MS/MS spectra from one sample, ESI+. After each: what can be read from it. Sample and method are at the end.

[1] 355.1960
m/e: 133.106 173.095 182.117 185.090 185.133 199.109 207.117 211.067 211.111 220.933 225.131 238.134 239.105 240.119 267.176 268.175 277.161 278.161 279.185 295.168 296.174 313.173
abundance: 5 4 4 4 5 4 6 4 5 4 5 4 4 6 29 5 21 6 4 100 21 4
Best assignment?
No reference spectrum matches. Ranked ion formulas (unconfirmed): C16H27N4O5+, score 0.08. Elutes at 245 s.

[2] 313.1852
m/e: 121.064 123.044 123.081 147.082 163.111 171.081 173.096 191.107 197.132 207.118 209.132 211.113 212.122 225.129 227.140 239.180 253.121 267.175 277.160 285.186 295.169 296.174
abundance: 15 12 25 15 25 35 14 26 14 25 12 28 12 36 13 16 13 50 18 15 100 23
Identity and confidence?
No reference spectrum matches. Ranked ion formulas (unconfirmed): C17H29O3S+, score 0.22. Elutes at 254 s.

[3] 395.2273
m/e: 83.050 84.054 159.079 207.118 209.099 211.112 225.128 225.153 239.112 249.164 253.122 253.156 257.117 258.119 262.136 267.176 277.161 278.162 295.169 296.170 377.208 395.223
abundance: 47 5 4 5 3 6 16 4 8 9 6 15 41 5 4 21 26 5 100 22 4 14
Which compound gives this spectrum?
Probably not a sample metabolite as such: calcium adduct ion, CaC17H39O7+. Elutes at 156 s.

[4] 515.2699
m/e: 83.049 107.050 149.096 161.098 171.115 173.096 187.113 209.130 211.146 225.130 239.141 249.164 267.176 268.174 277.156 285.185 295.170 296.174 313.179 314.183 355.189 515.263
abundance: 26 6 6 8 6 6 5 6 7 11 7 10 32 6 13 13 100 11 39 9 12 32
assignment: [C5H7O+] [C7H7O+] [C10H13O+] - [C13H15+] [C12H13O+] [C13H15O+] [C16H17+] [C16H19+] - [C17H19O+] [C19H21+] [C19H23O+] - [C20H21O+] [C19H25O2+] - - [C20H25O3+] - [C22H27O4+] [C29H39O8+ (precursor)]
Best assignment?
Tentative composition C29H39O8+. This scan alone may not settle the call. Elutes at 249 s.

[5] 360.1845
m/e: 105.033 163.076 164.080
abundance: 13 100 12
assignment: [C7H5O+] [C10H11O2+] -
Annotation?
[M+NH4]+ of C20H22O5; best candidate, uncertain: Di(propylene glycol) dibenzoate, CC(COCC(C)OC(=O)c1ccccc1)OC(=O)c1ccccc1. Elutes at 217 s.
Chance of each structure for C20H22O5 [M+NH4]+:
  0.63 Di(propylene glycol) dibenzoate, CC(COCC(C)OC(=O)c1ccccc1)OC(=O)c1ccccc1
  0.14 2-(2-benzoyloxypropoxy)propyl benzoate, CC(COC(=O)c1ccccc1)OCC(C)OC(=O)c1ccccc1
  0.06 2-(1-benzoyloxypropan-2-yloxy)propyl benzoate, CC(COC(=O)c1ccccc1)OC(C)COC(=O)c1ccccc1
  0.04 3-(3-benzoyloxypropoxy)propyl benzoate, O=C(OCCCOCCCOC(=O)c1ccccc1)c1ccccc1
  0.13 not listed

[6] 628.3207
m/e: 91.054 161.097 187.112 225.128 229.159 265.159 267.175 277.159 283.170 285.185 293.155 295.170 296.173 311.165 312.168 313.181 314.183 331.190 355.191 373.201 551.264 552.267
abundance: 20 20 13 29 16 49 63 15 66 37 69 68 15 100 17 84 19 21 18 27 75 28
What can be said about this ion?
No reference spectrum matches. Ranked ion formulas (unconfirmed): C31H51NO10P+, score 0.09. Elutes at 278 s.

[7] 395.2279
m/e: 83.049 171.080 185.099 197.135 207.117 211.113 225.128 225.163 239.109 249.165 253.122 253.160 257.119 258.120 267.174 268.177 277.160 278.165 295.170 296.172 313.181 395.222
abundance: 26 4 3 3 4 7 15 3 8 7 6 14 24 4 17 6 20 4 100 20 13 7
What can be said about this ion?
Probably not a sample metabolite as such: calcium adduct ion, CaC17H39O7+. Elutes at 188 s.

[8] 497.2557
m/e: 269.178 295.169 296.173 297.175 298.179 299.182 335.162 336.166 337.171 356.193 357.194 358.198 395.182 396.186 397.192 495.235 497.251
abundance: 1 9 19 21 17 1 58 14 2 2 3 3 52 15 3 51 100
assignment: - - - - - - [C22H23O3+] - - - [C18H29O7+] - [C24H27O5+] - - - [C29H37O7+ (precursor)]
Best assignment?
Tentative composition C29H37O7+. This scan alone may not settle the call. Elutes at 189 s.

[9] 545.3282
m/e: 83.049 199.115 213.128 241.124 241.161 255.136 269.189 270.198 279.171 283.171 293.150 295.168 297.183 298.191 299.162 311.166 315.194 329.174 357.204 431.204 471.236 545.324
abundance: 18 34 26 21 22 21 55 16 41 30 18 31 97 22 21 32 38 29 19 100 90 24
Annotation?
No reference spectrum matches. Ranked ion formulas (unconfirmed): C27H49N2O7S+, score 0.11. Elutes at 229 s.

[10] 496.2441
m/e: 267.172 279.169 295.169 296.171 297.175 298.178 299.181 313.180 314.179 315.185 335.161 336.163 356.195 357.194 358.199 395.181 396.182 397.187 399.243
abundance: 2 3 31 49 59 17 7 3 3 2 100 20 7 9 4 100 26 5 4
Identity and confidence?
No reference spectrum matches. Ranked ion formulas (unconfirmed): C25H39NO7P+, score 0.08. Elutes at 168 s.

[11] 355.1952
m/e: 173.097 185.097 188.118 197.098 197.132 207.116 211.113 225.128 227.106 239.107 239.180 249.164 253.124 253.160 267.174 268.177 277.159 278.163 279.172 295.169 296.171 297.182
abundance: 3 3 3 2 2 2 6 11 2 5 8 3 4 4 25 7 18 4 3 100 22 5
assignment: - - - - - - [C15H15O+] [C16H17O+] - [C16H15O2+] [C18H23+] - - - [C19H23O+ (loss of C3H4O3)] - [C20H21O+ (loss of C2H6O3)] - - - - [C20H25O2+ (loss of C2H2O2)]
Annotation?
Ion C22H27O4+, likely [M+H]+ of C22H26O4; structure open. Elutes at 117 s.

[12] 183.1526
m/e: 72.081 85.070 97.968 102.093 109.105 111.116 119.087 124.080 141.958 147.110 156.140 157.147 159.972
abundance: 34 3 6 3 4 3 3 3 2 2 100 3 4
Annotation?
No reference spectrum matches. No formula scored well. Low-mass fragments fit 156.140 C9H18NO+. Elutes at 149 s.

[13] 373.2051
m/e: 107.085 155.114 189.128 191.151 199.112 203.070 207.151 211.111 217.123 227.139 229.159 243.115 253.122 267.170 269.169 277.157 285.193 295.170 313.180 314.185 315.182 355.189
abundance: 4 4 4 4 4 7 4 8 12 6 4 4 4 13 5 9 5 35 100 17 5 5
assignment: - - - - - [C12H11O3+] - [C15H15O+] [C14H17O2+] - [C16H21O+] [C19H15+] [C17H17O2+] - - [C20H21O+ (loss of C2H8O4)] - - [C20H25O3+ (loss of C2H4O2)] - - [C22H27O4+ (loss of H2O)]
What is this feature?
Tentative composition C22H29O5+. Elutes at 266 s.

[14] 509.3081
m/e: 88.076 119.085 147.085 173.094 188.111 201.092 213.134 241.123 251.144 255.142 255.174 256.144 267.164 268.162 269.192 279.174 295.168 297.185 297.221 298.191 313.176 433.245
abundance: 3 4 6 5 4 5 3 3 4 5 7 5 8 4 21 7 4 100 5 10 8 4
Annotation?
Tentative composition C28H45O8+. This scan alone may not settle the call. Some main peaks are unassigned, so the spectrum may be mixed. Elutes at 202 s.

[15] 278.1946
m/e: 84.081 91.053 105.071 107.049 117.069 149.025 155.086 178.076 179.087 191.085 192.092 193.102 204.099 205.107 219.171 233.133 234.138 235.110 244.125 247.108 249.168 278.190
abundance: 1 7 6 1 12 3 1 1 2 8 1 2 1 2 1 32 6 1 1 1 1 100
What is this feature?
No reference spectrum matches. Ranked ion formulas (unconfirmed): C17H28NS+, score 0.23. Elutes at 149 s.

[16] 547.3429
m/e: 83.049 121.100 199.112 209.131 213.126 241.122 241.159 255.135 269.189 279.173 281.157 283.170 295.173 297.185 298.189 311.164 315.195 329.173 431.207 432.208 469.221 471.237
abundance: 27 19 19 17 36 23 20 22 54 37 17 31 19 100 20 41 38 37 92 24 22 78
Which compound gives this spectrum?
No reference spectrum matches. Ranked ion formulas (unconfirmed): C27H51N2O7S+, score 0.13. Elutes at 238 s.

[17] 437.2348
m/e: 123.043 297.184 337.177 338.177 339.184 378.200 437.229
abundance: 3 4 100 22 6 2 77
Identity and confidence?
Tentative composition C25H34NaO5+. Elutes at 216 s.

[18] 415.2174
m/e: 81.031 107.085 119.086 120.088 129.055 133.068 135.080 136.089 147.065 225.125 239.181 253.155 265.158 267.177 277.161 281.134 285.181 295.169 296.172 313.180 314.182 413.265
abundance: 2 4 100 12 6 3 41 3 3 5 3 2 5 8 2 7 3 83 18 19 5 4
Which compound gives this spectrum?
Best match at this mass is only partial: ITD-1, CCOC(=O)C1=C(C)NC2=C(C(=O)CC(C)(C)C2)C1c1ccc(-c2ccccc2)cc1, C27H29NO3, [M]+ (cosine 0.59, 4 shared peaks). No formula scored well. Low-mass fragments fit 119.086 C9H11+. Elutes at 101 s.

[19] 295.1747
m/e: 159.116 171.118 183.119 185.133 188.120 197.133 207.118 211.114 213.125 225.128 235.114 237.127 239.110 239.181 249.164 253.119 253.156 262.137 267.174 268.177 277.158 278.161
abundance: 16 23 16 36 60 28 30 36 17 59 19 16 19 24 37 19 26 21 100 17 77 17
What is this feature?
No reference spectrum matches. Ranked ion formulas (unconfirmed): C17H27O2S+, score 0.21. Precursor loses C4H8 to 239.110. Elutes at 150 s.

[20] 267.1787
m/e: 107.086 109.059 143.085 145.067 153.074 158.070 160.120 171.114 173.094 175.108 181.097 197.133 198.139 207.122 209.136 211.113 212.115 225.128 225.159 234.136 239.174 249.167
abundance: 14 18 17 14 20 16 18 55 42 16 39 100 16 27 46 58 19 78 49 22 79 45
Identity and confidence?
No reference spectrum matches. No formula scored well. Precursor loses H2O to 249.167. Elutes at 127 s.

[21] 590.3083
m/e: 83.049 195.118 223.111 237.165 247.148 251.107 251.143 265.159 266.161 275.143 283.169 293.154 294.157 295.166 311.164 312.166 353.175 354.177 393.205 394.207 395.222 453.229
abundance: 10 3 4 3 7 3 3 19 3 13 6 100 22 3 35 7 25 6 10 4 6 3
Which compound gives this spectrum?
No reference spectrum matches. Ranked ion formulas (unconfirmed): C28H49NO10P+, score 0.18. Elutes at 247 s.

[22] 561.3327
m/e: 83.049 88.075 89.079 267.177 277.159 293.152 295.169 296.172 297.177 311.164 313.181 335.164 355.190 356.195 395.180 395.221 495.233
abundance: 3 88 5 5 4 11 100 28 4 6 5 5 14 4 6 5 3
assignment: - - - - - - - - - [C18H24NaO3+] - [C13H28NaO8+] [C20H28NaO4+] - - - -
Best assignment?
Tentative composition C30H50NaO8+. Another ion of the same compound would help confirm this. Elutes at 158 s.

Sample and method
Source given for the study: eudicotyledons
Instrument: Maxis II q-TOF
Preparation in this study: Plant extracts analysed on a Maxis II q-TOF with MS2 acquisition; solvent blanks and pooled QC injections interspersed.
Run details: material: stem
Dataset: Various plant parts
